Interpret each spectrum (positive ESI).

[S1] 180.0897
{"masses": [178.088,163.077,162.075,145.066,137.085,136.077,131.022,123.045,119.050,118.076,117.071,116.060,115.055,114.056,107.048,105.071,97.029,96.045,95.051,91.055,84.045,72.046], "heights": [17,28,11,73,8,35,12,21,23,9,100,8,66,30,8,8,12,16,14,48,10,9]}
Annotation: Low-mass fragments fit 72.046 C3H6NO+. Observed at 0.3 min.

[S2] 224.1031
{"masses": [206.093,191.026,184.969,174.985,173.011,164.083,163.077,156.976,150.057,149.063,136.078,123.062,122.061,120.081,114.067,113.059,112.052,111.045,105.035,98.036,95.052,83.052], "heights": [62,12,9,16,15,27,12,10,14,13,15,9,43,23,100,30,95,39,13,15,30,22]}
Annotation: Ion C10H14N3O3+, likely [M+H]+ of C10H13N3O3; structure open. Observed at 0.5 min.
Annotated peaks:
- m/z 206.093 C10H12N3O2+ (H2O lost)
- m/z 164.083 C8H10N3O+ (C2H4O2 lost)
- m/z 150.057 C8H8NO2+ (C2H6N2O lost)
- m/z 122.061 C7H8NO+
- m/z 120.081 C8H10N+
- m/z 114.067 C4H8N3O+
- m/z 113.059 C6H9O2+
- m/z 112.052 C4H6N3O+
- m/z 111.045 C6H7O2+
- m/z 105.035 C7H5O+
- m/z 98.036 C3H4N3O+
Possible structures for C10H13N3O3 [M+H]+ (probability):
- CN1C(N)=NC(=O)C1Cc1ccc(CO)o1 (in silico): 0.11
- not listed: 0.89

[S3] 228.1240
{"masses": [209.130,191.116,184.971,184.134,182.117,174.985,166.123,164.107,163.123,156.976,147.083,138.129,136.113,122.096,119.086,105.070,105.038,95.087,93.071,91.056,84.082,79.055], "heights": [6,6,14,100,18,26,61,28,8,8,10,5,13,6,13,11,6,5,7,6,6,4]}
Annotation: Tentative composition C11H18NO4+. Observed at 0.6 min.
Annotated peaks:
- m/z 184.134 C10H18NO2+ (CO2 lost)
- m/z 182.117 C10H16NO2+ (CH2O2 lost)
- m/z 166.123 C10H16NO+ (CH2O3 lost)
- m/z 164.107 C10H14NO+ (CH2O2 + H2O lost)
- m/z 147.083 C10H11O+ (CH7NO3 lost)
- m/z 138.129 C9H16N+ (C2H2O4 lost)
- m/z 136.113 C9H14N+ (C2H4O4 lost)
- m/z 122.096 C8H12N+
- m/z 119.086 C9H11+
- m/z 105.070 C8H9+
- m/z 95.087 C7H11+
- m/z 93.071 C7H9+
- m/z 91.056 C7H7+
- m/z 84.082 C5H10N+
- m/z 79.055 C6H7+

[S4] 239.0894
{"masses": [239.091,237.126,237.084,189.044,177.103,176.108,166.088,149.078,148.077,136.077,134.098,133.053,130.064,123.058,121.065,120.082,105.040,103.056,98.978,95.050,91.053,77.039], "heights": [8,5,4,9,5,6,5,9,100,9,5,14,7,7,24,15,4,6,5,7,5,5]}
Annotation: Not annotated. Observed at 0.6 min.

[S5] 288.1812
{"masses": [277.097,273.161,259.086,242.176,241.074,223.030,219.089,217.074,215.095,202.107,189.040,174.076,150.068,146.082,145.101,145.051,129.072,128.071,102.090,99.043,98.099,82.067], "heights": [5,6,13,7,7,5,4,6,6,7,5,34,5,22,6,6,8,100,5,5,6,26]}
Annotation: Ion C14H26NO5+, likely [M+H]+ of C14H25NO5; structure open. Observed at 2.9 min.
Annotated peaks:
- m/z 242.176 C13H24NO3+ (CH2O2 lost)
- m/z 202.107 C9H16NO4+ (C5H10O lost)
- m/z 174.076 C7H12NO4+
- m/z 146.082 C6H12NO3+
- m/z 145.101 C11H13+
- m/z 145.051 C6H9O4+
- m/z 128.071 C6H10NO2+
- m/z 99.043 C5H7O2+
- m/z 98.099 C6H12N+
- m/z 82.067 C5H8N+

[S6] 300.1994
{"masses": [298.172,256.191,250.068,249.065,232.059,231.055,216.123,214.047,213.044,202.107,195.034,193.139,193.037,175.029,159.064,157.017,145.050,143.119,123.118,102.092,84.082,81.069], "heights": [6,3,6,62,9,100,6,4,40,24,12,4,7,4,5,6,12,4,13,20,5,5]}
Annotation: Tentative composition C12H30NO7+. The call may need more than this one scan. Much of the strong signal is not assigned to this ion. Observed at 3.0 min.

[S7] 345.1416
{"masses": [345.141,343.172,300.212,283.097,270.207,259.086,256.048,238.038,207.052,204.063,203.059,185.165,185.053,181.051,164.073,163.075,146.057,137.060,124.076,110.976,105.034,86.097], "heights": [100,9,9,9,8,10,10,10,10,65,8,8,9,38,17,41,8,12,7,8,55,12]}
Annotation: Low-mass fragments fit 86.097 C5H12N+. Often a marker: 86.097 (leucine or isoleucine immonium); isomers are possible. Observed at 3.2 min.

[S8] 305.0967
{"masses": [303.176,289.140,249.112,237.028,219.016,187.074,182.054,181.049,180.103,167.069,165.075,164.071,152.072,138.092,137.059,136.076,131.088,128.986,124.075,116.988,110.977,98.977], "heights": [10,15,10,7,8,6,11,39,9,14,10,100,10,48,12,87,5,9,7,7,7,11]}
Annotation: Candidate ion formulas, none certain: C11H17N2O8+ (77% of fragment height). Observed at 3.3 min.

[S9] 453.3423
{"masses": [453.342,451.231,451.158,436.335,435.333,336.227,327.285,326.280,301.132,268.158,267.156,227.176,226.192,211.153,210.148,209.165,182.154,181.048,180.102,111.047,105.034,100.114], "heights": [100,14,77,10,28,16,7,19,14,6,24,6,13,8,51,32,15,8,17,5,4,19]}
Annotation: Composition C24H45N4O4+; not identified further. Class: Lactams. A better scan would help confirm this. Observed at 3.4 min.
Annotated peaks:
- m/z 453.342 precursor
- m/z 435.333 C24H43N4O3+ (H2O lost)
- m/z 336.227 C18H30N3O3+
- m/z 326.280 C18H36N3O2+
- m/z 227.176 C12H23N2O2+
- m/z 226.192 C12H24N3O+
- m/z 209.165 C12H21N2O+
- m/z 182.154 C11H20NO+
- m/z 180.102 C10H14NO2+
- m/z 105.034 C7H5O+
- m/z 100.114 C6H14N+

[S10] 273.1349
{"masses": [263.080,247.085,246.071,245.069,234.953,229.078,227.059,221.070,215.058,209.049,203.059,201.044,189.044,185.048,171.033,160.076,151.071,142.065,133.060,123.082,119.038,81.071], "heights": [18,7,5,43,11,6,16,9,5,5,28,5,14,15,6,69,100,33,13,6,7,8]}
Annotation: Reads as calcium adduct ion (CaC12H25O4+). Observed at 3.4 min.

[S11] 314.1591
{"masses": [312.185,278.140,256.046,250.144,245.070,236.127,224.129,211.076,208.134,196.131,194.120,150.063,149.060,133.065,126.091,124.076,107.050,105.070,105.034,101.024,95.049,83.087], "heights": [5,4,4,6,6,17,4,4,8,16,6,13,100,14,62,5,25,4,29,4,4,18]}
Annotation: Tentative composition C15H24NO6+. Observed at 3.6 min.
Annotated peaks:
- m/z 250.144 C14H20NO3+ (CH2O2 + H2O lost)
- m/z 236.127 C13H18NO3+ (C2H6O3 lost)
- m/z 211.076 C14H11O2+
- m/z 208.134 C12H18NO2+
- m/z 194.120 C11H16NO2+
- m/z 149.060 C9H9O2+
- m/z 133.065 C9H9O+
- m/z 126.091 C7H12NO+
- m/z 124.076 C7H10NO+
- m/z 107.050 C7H7O+
- m/z 105.034 C7H5O+
- m/z 83.087 C6H11+

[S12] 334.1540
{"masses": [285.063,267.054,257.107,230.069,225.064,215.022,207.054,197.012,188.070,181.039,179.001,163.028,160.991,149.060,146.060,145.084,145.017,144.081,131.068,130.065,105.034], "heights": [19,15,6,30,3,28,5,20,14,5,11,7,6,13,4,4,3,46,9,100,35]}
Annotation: Tentative composition C20H20N3O2+. Observed at 3.7 min.
Annotated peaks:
- m/z 257.107 C18H13N2+ (C2H7NO2 lost)
- m/z 230.069 C15H8N3+
- m/z 207.054 C13H7N2O+
- m/z 188.070 C11H10NO2+
- m/z 149.060 C9H9O2+
- m/z 146.060 C9H8NO+
- m/z 144.081 C10H10N+
- m/z 130.065 C9H8N+
- m/z 105.034 C7H5O+
Possible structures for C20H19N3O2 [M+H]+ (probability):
- O=C(O)C(Cc1c[nH]c2ccccc12)NCc1c[nH]c2ccccc12: 0.21
- not listed: 0.79

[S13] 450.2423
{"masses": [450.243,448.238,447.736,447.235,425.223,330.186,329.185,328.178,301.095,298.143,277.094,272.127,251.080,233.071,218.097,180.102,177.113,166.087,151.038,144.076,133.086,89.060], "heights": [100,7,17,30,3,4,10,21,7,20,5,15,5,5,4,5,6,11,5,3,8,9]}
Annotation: Low-mass fragments fit 89.060 C4H9O2+. Often a marker: 89.060 (polyethylene glycol unit); isomers are possible. Observed at 3.8 min.

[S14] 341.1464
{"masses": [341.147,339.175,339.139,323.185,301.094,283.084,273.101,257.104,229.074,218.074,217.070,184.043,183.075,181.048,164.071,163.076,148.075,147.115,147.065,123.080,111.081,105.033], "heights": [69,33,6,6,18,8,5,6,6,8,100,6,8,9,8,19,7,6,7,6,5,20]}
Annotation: Ion C17H22N2NaO4+, likely [M+Na]+ of C17H22N2O4; structure open. This ion alone may not settle the call. Observed at 3.8 min.
Annotated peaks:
- m/z 341.147 precursor
- m/z 163.076 C10H11O2+
- m/z 147.065 C6H11O4+
- m/z 111.081 C7H11O+
- m/z 105.033 C7H5O+

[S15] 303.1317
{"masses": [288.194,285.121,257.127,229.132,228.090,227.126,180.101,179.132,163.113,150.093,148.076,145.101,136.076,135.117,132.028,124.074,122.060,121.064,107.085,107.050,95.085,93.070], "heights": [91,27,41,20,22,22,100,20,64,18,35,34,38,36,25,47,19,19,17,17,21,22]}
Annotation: Ion C16H19N2O4+, likely [M+H]+ of C16H18N2O4; structure open. A better scan would help confirm this. Observed at 3.9 min.
Annotated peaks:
- m/z 285.121 C16H17N2O3+ (H2O lost)
- m/z 257.127 C15H17N2O2+ (CH2O2 lost)
- m/z 180.101 C10H14NO2+
- m/z 163.113 C11H15O+
- m/z 150.093 C9H12NO+
- m/z 148.076 C9H10NO+
- m/z 145.101 C11H13+
- m/z 136.076 C8H10NO+
- m/z 135.117 C10H15+
- m/z 132.028 C4H6NO4+
- m/z 124.074 C7H10NO+
- m/z 122.060 C7H8NO+
- m/z 121.064 C8H9O+
- m/z 107.085 C8H11+
- m/z 107.050 C7H7O+
- m/z 95.085 C7H11+
- m/z 93.070 C7H9+

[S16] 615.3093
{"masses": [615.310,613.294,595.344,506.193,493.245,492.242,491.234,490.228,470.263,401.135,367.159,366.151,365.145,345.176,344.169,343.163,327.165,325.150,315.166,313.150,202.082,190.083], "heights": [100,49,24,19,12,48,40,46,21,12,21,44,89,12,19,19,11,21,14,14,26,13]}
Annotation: [M+Na]+ of C33H44N4O6; best candidate, uncertain: Urobilinogen, CCC1=C(C)C(Cc2[nH]c(Cc3[nH]c(CC4NC(=O)C(C)=C4CC)c(C)c3CCC(=O)O)c(CCC(=O)O)c2C)NC1=O. Class: Tetrapyrroles and derivatives. Observed at 4.1 min.
Annotated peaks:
- m/z 366.151 C23H21NNaO2+
Possible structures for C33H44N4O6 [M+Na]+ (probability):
- Urobilinogen, CCC1=C(C)C(Cc2[nH]c(Cc3[nH]c(CC4NC(=O)C(C)=C4CC)c(C)c3CCC(=O)O)c(CCC(=O)O)c2C)NC1=O: 0.60
- CCC1=C(C)C(Cc2[nH]c(Cc3[nH]c(CC4NC(=O)C(CC)=C4C)c(C)c3CCC(=O)O)c(CCC(=O)O)c2C)NC1=O: 0.05
- not listed: 0.35

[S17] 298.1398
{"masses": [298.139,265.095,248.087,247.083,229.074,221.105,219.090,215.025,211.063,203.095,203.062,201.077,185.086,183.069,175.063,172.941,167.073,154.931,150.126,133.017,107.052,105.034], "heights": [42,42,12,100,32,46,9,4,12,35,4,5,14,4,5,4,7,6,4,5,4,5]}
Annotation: Composition C16H21NNaO3+; not identified further. This ion alone may not settle the call. Observed at 4.2 min.

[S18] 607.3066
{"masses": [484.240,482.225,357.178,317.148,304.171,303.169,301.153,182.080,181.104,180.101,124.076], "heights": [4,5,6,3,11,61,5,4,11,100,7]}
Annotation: Ion C33H43N4O7+, likely [M+H]+ of C33H42N4O7; structure open. Class: Tetrapyrroles and derivatives. Observed at 4.4 min.
Annotated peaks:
- m/z 357.178 C15H25N4O6+
- m/z 124.076 C7H10NO+

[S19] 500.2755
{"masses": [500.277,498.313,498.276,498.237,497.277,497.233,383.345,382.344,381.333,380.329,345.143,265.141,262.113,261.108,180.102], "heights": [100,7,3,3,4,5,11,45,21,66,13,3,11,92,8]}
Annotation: Tentative composition C27H43NNaO4S+. A better scan would help confirm this. Observed at 4.4 min.
Annotated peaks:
- m/z 500.277 precursor
- m/z 380.329 C25H43NNa+
- m/z 261.108 C13H18NaO4+

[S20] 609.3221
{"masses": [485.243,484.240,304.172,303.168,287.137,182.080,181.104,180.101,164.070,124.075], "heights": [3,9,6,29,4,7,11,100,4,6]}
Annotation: Ion C33H45N4O7+, likely [M+H]+ of C33H44N4O7; structure open. A better scan would help confirm this. Observed at 4.5 min.
Annotated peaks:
- m/z 484.240 C27H34NO7+
- m/z 124.075 C7H10NO+
Possible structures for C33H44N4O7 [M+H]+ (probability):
- CCC1=C(C)C(Cc2[nH]c(Cc3[nH]c(CC4NC(=O)C(C)=C4CCO)c(C)c3CCC(=O)O)c(CCC(=O)O)c2C)NC1=O: 0.19
- CC=C1C(=O)NC(Cc2[nH]c(Cc3[nH]c(=CC4NC(=O)C(C)C4CC)c(=CO)c3CCC(=O)O)c(CCC(=O)O)c2C)C1C: 0.03
- CCC1C(=O)NC(Cc2[nH]c(Cc3[nH]c(C=C4NC(=O)C(C)C4CC)c(C)c3CCC(=O)O)c(CCC(=O)O)c2C)C1=CO: 0.03
- not listed: 0.75

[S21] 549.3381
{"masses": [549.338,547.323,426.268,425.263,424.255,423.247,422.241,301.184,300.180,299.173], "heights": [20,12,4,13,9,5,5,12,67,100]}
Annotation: Tentative composition C32H43N4O4+. The selected precursor is its M+2 isotope peak. Observed at 4.6 min.

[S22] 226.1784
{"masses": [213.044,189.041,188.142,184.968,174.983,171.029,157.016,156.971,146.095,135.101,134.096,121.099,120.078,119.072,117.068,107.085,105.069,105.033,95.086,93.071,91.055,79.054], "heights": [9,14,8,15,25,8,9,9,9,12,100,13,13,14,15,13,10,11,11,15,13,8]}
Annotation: Candidate ion formulas, none certain: C13H24NO2+ (32% of fragment height). Observed at 4.6 min.

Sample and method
Source: Homo sapiens
Mass spectrometer: impact
Method: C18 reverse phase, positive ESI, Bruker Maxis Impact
Clinical group: healthy
Extract: methanol-water (1:1)
Material: feces
Project: SEED Grants - - Fecal
Repository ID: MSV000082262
